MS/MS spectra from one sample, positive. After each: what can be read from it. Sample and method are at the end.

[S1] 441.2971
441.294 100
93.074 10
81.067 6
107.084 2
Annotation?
Composition C26H42NaO4+; not identified further. Another ion of the same compound would help confirm this. Eluted at 9.7 min.

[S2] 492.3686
133.065 100 C9H9O+
163.077 69 C10H11O2+
145.066 55 C10H9O+
325.144 51
107.050 47 C7H7O+
105.070 45 C8H9+
159.081 43 C11H11O+
121.065 33 C8H9O+
171.081 28 C12H11O+
251.108 26 C17H15O2+
147.081 25 C10H11O+
189.092 24 C12H13O2+
91.056 20 C7H7+
269.118 19 C17H17O3+
173.095 15 C12H13O+
221.098 15 C16H13O+
195.076 14
135.082 14 C9H11O+
Best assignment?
Ion formula probably C29H50NO5+. Eluted at 9.7 min.

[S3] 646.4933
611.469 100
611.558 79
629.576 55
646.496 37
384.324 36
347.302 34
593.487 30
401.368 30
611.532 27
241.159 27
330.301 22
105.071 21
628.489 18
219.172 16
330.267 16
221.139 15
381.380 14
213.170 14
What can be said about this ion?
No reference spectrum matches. No formula scored well. Low-mass fragments fit 105.071 C8H9+. Eluted at 9.7 min.

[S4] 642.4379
625.409 100 C38H57O7+
105.071 76 C8H9+
505.349 16 C30H49O6+
642.438 9 precursor
607.504 8
589.478 7
579.502 6
385.303 5
367.285 4 C22H39O4+
519.330 4 C30H47O7+
129.055 4
313.278 3
311.262 3
607.431 3
351.257 3
607.389 3
103.055 3
483.362 2
Annotation?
Ion formula probably C38H60NO7+. Eluted at 9.7 min.
Candidates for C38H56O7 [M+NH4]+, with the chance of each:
CCCCCCCCCCCCCCCC(=O)OCC(O)C1OC(c2ccc(C)cc2)OC2COC(c3ccc(C)cc3)OC21 (in silico) (10%)
something else (90%)

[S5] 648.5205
595.494 100 C36H67O6+
613.484 88 C39H65O5+
241.214 39
311.259 39 C19H35O3+
585.343 38
333.246 35
613.465 34
631.507 32
631.390 21
630.489 21
105.070 18 C8H9+
411.364 17 C29H47O+
129.062 17
187.152 14
631.490 11 C39H67O6+
278.224 11
613.519 10
595.412 10
Identity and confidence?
Ion formula probably C39H70NO6+. Eluted at 9.7 min.

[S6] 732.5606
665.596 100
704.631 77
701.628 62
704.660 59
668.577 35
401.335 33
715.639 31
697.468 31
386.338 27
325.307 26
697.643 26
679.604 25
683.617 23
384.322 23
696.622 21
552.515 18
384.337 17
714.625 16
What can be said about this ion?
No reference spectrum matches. No formula scored well. Eluted at 9.7 min.

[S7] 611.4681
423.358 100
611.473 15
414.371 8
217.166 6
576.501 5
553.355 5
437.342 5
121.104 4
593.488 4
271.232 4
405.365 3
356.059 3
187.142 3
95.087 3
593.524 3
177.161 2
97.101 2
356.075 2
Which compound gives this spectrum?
Ion formula probably C39H63O5+. A better scan would help confirm this. Much of the strong signal is not assigned to this ion. Eluted at 9.8 min.

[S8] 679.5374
679.542 100 precursor
449.371 58
566.449 39 C32H60N3O5+
421.381 36 C26H49N2O2+
231.173 36 C16H23O+
86.098 26 C5H12N+
467.382 25
338.340 17 C22H44NO+
651.539 14 C37H71N4O5+
321.308 12
643.610 11
379.365 8
466.396 8
580.461 8 C34H62NO6+
303.299 8 C17H39N2O2+
520.440 7
185.158 7
344.256 7
What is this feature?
Ion C38H71N4O6+, likely [M+H]+ of C38H70N4O6; structure open. Eluted at 9.8 min.

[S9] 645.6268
312.328 100 C20H42NO+
334.309 86
627.520 8
609.528 4
328.281 3
333.284 2
592.510 2
109.102 1
Best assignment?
[2M+Na]+ of C20H41NO; a weak lead is Icosanamide, CCCCCCCCCCCCCCCCCCCC(N)=O or something close to it. Class: Fatty Acyls. Another ion of the same compound would help confirm this. Eluted at 9.8 min.

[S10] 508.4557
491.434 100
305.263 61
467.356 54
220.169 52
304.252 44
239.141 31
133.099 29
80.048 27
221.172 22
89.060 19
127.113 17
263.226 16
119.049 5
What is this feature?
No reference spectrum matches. No formula scored well. Low-mass fragments fit 127.113 C8H15O+, 89.060 C4H9O2+. Possible markers: 89.060 (polyethylene glycol unit). Eluted at 9.8 min.

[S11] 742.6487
715.536 100
707.608 48 C46H79N2O3+
602.455 35
725.577 31
725.613 31 C46H81N2O4+
707.579 29
489.369 29 C29H49N2O4+
725.627 25
319.309 23 C21H39N2+
707.644 19
467.376 19
725.547 17
689.624 15 C43H81N2O4+
431.377 15
430.392 15 C25H52NO4+
353.305 15 C22H41O3+
430.379 13 C27H48N3O+
449.373 12 C27H49N2O3+
Which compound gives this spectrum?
Ion formula probably C46H84N3O4+. Another ion of the same compound would help confirm this. Eluted at 9.8 min.

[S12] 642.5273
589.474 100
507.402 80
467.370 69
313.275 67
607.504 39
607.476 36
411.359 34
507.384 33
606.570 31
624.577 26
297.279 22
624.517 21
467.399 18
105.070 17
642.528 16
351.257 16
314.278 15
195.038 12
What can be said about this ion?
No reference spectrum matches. No formula scored well. Mass differences fit H2O to 624.517. Low-mass fragments fit 105.070 C8H9+. Eluted at 9.9 min.

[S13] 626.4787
626.484 100 precursor
259.204 97 C18H27O+
333.247 73
591.437 71 C39H59O4+
573.469 68
171.117 58 C13H15+
241.197 49 C18H25+
609.435 35
608.560 32
591.474 32
175.148 32 C13H19+
131.085 27 C10H11+
231.211 26 C17H27+
590.550 26
145.097 26
591.516 24
81.072 23
423.376 22
Annotation?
Ion formula probably C39H64NO5+. Eluted at 9.9 min.

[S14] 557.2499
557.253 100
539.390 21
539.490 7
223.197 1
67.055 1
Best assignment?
Ion formula probably C32H38NaO7+. Another ion of the same compound would help confirm this. Eluted at 9.9 min.

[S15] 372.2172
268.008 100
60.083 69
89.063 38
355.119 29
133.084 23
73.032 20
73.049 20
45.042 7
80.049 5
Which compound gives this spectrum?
Composition C22H30NO4+; not identified further. Another ion of the same compound would help confirm this. Much of the strong signal is not assigned to this ion. Eluted at 10.0 min.

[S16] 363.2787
363.280 100 precursor
186.128 50 C13H16N+
146.098 14 C10H12N+
176.141 7
171.116 6 C13H15+
176.151 5
170.097 5 C12H12N+
217.105 5
346.142 3
130.066 3 C9H8N+
171.096 2
174.078 1
156.074 1
Best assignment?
[M+H]+ of C25H34N2; a weak lead is Bis(2,6-diisopropylphenyl)carbodiimide, CC(C)c1cccc(C(C)C)c1N=C=Nc1c(C(C)C)cccc1C(C)C or something close to it. Eluted at 10.0 min.
Candidates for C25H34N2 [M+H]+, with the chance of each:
Bis(2,6-diisopropylphenyl)carbodiimide, CC(C)c1cccc(C(C)C)c1N=C=Nc1c(C(C)C)cccc1C(C)C (34%)
N,N'-bis[2,3-di(propan-2-yl)phenyl]methanediimine, CC(C)c1cccc(N=C=Nc2cccc(C(C)C)c2C(C)C)c1C(C)C (5%)
N,N'-bis[2,4-di(propan-2-yl)phenyl]methanediimine, CC(C)c1ccc(N=C=Nc2ccc(C(C)C)cc2C(C)C)c(C(C)C)c1 (5%)
something else (56%)

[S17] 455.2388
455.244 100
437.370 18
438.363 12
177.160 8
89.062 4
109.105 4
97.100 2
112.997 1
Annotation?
Composition C25H36NaO6+; not identified further. Another ion of the same compound would help confirm this. Eluted at 10.0 min.

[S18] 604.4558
383.367 100 C28H47+
263.164 54 C16H23O3+
177.130 45
204.087 30 C8H14NO5+
207.101 30 C12H15O3+
138.054 16 C7H8NO2+
147.118 15 C11H15+
186.079 15
161.130 13
168.066 12 C8H10NO3+
87.047 12
203.182 9
175.145 8
195.040 8
587.501 8
151.152 7
222.093 7 C15H12NO+
219.137 7 C14H19O2+
Best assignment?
Ion C36H62NO6+, likely [M+H]+ of C36H61NO6; structure open. Eluted at 10.0 min.
Candidates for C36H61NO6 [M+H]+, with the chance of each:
CC(=O)NC1C(OC2CCC3(C)C(=CCC4C3CCC3(C)C(C(C)CCC(C)C(C)C)CCC43)C2)OC(CO)C(O)C1O (34%)
something else (66%)

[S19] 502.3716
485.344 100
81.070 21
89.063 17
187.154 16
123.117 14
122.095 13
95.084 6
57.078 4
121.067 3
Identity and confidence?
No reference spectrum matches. No formula scored well. Mass differences fit NH3 to 485.344. Low-mass fragments fit 123.117 C9H15+. Eluted at 10.0 min.

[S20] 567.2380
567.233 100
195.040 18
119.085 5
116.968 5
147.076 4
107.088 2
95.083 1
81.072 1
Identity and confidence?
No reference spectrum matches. No formula scored well. Low-mass fragments fit 147.076 C5H11N2O3+. Eluted at 10.0 min.

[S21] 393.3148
393.312 100 precursor
268.181 77
253.158 20 C18H21O+
69.071 12 C5H9+
267.173 10 C19H23O+
209.132 7 C16H17+
224.155 6
269.188 6 C19H25O+
183.115 5
109.101 4 C8H13+
197.131 4 C15H17+
211.148 4 C16H19+
83.086 3 C6H11+
199.111 3 C14H15O+
241.157 3 C17H21O+
195.118 3
173.095 3
81.071 3
Annotation?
[M+H]+ of C28H40O; best candidate, uncertain: Ergosta-4,6,8(14),22-tetraen-3-one, CC(C)C(C)C=CC(C)C1CCC2=C3C=CC4=CC(=O)CCC4(C)C3CCC21C. Eluted at 10.0 min.
Candidates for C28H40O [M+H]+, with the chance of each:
Ergosta-4,6,8(14),22-tetraen-3-one, CC(C)C(C)C=CC(C)C1CCC2=C3C=CC4=CC(=O)CCC4(C)C3CCC21C (66%)
something else (34%)

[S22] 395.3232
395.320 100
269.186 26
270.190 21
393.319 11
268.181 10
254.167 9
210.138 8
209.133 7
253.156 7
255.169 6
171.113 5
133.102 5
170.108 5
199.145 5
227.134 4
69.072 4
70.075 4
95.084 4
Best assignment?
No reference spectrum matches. No formula scored well. Low-mass fragments fit 133.102 C10H13+. Eluted at 10.0 min.

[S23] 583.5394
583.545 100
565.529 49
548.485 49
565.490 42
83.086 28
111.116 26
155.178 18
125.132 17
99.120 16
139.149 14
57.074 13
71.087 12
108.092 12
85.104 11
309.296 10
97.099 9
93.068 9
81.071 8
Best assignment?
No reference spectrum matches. No formula scored well. Mass differences fit H2O to 565.529. Low-mass fragments fit 139.149 C10H19+, 125.132 C9H17+, 111.116 C8H15+, 83.086 C6H11+, 81.071 C6H9+, 71.087 C5H11+. Eluted at 10.0 min.

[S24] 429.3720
429.373 100 precursor
165.091 64 C10H13O2+
411.358 25
177.089 18
205.120 14
159.113 13
145.102 12 C11H13+
149.095 11 C10H13O+
163.112 11 C11H15O+
393.341 10
95.086 10 C7H11+
253.192 10
219.135 9
175.111 9 C12H15O+
81.071 9 C6H9+
247.163 8
121.102 7 C9H13+
229.153 7
What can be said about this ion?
Ion formula probably C29H49O2+. Eluted at 10.1 min.

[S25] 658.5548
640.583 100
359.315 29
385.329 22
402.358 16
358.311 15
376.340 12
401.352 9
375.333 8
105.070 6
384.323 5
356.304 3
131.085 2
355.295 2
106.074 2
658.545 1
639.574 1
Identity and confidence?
Composition C40H77KNO3+; not identified further. Another ion of the same compound would help confirm this. Much of the strong signal is not assigned to this ion. Eluted at 10.1 min.

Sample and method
Source given for the study: unidentified soil organisms
Instrument: TripleTOF 5600
Sample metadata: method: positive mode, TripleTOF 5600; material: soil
Data set: Nitrogen deposition soil samples
Tags: untargeted soil metabolomics
